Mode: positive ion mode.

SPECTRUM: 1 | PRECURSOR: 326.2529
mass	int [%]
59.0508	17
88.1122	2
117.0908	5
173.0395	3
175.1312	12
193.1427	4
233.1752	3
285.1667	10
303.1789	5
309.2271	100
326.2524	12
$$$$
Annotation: Ion C15H36NO6+, likely [M+NH4]+ of C15H32O6; structure open. Estimated probability 0.83. Eluted at 10.8 min.
Peaks: 117.0908 C6H13O2+; 309.2271 C15H33O6+ loss of NH3; 326.2524 precursor
Structure candidates for C15H32O6 [M+NH4]+, most likely first: OCCCOCCCOCCCOCCCOCCCO (0.18); PPG (5), CC(O)COC(C)COC(C)COC(C)COC(C)CO (0.10); CC(O)COCC(C)OC(C)COCC(C)OC(C)CO (0.07); other (0.65)

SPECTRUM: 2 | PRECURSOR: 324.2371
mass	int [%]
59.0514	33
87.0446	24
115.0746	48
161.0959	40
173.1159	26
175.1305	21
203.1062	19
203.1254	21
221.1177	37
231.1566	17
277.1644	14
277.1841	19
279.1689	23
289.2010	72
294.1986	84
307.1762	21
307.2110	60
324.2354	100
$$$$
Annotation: Mass differences fit NH3 to 307.2110. Small ions: 87.0446 C4H7O2+. Eluted at 11.0 min.

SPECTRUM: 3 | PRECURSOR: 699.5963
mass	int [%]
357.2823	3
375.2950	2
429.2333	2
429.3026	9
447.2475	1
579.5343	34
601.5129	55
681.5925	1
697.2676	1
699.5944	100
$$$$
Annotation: Likely inorganic or metal-containing ion. Estimated probability 0.80. Eluted at 9.0 min.

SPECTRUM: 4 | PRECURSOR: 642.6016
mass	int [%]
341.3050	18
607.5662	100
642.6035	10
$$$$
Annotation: Tentative composition C39H80NO5+. Eluted at 8.8 min.
Peaks: 341.3050 C21H41O3+; 607.5662 C39H75O4+ loss of H2O + NH3; 642.6035 precursor

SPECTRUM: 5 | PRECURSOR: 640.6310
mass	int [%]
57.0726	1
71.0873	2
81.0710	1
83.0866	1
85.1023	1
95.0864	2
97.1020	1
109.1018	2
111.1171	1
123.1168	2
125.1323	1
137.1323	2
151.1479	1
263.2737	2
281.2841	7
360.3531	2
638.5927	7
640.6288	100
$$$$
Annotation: Small ions: 151.1479 C11H19+, 137.1323 C10H17+, 125.1323 C9H17+, 123.1168 C9H15+, 111.1171 C8H15+, 109.1018 C8H13+, 97.1020 C7H13+. Eluted at 9.2 min.

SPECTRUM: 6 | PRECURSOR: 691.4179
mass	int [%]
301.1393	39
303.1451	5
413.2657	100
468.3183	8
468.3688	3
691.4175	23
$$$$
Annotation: Tentative composition C40H60NaO8+. Estimated probability 0.84. Eluted at 9.9 min.
Peaks: 301.1393 C16H22NaO4+; 691.4175 precursor

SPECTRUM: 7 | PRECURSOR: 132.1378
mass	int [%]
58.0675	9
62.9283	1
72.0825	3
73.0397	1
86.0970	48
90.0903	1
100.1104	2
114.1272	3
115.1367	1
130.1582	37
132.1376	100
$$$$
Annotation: Ion C7H18NO+, likely [M+H]+ of C7H17NO; structure open. Class: Organonitrogen compounds. This scan alone may not settle the call. Estimated probability 0.84. Eluted at 9.7 min.
Peaks: 86.0970 C5H12N+ loss of C2H6O; 114.1272 C7H16N+ loss of H2O; 132.1376 precursor

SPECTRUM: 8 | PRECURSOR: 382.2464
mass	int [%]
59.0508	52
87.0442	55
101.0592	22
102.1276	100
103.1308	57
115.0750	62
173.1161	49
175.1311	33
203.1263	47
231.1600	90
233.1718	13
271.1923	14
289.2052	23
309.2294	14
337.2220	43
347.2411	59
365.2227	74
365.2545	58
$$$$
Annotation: Small ions: 102.1276 C6H16N+, 87.0442 C4H7O2+. Eluted at 10.7 min.

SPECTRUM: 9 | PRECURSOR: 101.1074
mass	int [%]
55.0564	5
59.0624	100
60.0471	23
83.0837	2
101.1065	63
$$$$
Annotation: Tentative composition C5H13N2+. This scan alone may not settle the call. Some main peaks are unassigned, so the spectrum may be mixed. Eluted at 8.2 min.

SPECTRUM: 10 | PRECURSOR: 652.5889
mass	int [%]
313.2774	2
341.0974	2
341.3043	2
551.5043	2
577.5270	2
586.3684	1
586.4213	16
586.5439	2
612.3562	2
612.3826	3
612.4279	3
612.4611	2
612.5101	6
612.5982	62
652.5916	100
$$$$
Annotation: Likely inorganic or metal-containing ion. This scan alone may not settle the call. Estimated probability 0.78. Eluted at 8.9 min.

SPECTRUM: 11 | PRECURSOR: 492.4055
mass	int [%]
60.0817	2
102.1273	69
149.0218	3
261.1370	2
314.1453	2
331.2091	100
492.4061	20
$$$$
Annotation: Tentative composition C30H54NO4+. This scan alone may not settle the call. Some main peaks are unassigned, so the spectrum may be mixed. Eluted at 9.6 min.

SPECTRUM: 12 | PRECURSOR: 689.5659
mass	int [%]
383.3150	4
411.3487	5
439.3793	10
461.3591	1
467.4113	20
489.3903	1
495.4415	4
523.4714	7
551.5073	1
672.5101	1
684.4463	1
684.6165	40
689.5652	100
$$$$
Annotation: Tentative composition C41H78NaO6+. Class: Glycerolipids. Estimated probability 0.50. Eluted at 9.1 min.
Peaks: 383.3150 C23H43O4+; 411.3487 C25H47O4+; 439.3793 C27H51O4+; 467.4113 C29H55O4+; 495.4415 C31H59O4+; 689.5652 precursor

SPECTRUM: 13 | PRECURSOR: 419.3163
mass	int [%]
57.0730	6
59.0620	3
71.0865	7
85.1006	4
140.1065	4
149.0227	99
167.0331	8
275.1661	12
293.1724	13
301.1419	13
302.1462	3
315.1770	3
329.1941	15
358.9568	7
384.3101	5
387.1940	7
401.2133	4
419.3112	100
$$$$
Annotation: Tentative formulas, best first: C26H43O4+ 0.34. Eluted at 11.2 min.

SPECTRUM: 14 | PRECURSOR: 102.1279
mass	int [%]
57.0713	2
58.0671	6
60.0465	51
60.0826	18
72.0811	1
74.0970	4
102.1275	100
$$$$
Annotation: Tentative composition C6H16N+. Eluted at 9.6 min.

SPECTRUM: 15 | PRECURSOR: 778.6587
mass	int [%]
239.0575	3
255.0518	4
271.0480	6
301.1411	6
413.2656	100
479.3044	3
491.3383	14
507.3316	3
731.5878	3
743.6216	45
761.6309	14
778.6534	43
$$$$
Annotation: Mass differences fit NH3 to 761.6309, H2O + NH3 to 743.6216. Eluted at 9.7 min.

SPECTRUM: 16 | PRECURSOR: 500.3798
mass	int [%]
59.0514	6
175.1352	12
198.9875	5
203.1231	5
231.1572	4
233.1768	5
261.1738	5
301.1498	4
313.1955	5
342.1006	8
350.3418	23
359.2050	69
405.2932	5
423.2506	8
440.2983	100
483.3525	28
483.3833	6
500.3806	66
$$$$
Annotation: Tentative composition C24H54NO9+. This spectrum alone may not be enough to confirm it. Estimated probability 0.69. Eluted at 10.0 min.
Peaks: 175.1352 C12H17N+•; 231.1572 C12H23O4+; 301.1498 C11H25O9+; 350.3418 C23H44NO+; 483.3525 C24H51O9+ loss of NH3; 500.3806 precursor

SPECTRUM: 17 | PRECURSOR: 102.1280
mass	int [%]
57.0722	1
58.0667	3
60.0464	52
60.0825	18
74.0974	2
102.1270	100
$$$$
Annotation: Tentative composition C6H16N+. Eluted at 8.2 min.

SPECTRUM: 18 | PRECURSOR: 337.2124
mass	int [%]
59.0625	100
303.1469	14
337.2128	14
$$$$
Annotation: Tentative composition C18H29N2O4+. Some main peaks are unassigned, so the spectrum may be mixed. Eluted at 10.6 min.

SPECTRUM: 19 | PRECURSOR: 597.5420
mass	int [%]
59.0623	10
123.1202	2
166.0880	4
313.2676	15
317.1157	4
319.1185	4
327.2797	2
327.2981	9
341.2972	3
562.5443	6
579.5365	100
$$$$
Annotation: Tentative composition C37H73O5+. Another ion of the same compound would help confirm this. Estimated probability 0.67. Eluted at 8.4 min.
Peaks: 579.5365 C37H71O4+ loss of H2O

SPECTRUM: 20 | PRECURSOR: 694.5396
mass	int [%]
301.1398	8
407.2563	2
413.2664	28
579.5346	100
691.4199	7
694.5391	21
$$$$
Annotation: The ion is C37H77NO8P+. Eluted at 9.9 min.

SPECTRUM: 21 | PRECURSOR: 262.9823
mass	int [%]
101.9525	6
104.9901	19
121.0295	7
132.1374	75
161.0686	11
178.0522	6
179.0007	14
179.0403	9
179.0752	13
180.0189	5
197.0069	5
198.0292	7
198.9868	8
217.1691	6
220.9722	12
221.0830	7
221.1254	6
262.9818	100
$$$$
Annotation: Mass differences fit C2H2O to 220.9722. Eluted at 11.3 min.

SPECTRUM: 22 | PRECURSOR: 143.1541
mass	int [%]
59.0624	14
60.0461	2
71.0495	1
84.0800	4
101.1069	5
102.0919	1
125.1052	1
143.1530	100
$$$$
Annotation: Ion C8H19N2+, likely [M+H]+ of C8H18N2; structure open. Eluted at 8.2 min.

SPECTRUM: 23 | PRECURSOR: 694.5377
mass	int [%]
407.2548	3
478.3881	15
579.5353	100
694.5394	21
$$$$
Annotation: Tentative composition C37H77NO8P+. Eluted at 9.6 min.

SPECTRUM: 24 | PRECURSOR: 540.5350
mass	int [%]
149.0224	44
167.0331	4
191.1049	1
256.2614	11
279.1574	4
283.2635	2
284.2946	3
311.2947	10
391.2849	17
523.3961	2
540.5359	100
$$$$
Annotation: Tentative composition C34H70NO3+. This spectrum alone may not be enough to confirm it. Eluted at 8.1 min.

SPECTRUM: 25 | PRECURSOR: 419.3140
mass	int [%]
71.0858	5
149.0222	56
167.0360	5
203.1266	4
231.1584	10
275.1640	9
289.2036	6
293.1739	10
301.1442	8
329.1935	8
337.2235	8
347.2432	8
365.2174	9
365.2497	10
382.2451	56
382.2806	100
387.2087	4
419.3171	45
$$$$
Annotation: The ion is C26H43O4+. This scan alone may not settle the call. Some main peaks are unassigned, so the spectrum may be mixed. Eluted at 10.7 min.

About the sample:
Source: Mus musculus
Sample metadata: run type: standard; material: lipid standards; method: QTOF positive mode
Data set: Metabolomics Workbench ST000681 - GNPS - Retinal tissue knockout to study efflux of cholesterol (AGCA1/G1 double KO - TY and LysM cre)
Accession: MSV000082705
